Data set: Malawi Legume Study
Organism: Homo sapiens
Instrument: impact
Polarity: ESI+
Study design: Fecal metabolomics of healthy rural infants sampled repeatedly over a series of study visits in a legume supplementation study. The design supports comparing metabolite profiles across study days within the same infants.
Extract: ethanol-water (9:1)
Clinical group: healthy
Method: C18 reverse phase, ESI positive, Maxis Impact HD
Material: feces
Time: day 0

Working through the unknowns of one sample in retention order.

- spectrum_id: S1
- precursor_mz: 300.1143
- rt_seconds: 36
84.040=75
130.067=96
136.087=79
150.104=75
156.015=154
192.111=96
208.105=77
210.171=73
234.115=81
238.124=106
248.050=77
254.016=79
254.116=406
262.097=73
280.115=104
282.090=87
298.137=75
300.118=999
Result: Unknown.

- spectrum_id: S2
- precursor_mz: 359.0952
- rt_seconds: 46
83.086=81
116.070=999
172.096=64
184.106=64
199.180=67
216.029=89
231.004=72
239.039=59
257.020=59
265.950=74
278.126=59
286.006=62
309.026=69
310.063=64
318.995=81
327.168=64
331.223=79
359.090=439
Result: Fragments with one fitting formula: 116.070 C5H10NO2+, 83.086 C6H11+.

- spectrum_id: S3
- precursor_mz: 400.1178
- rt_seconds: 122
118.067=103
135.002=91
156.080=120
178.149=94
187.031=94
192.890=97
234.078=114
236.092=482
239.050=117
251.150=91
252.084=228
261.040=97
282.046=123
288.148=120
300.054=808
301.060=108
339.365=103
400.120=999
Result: No confident match or formula.
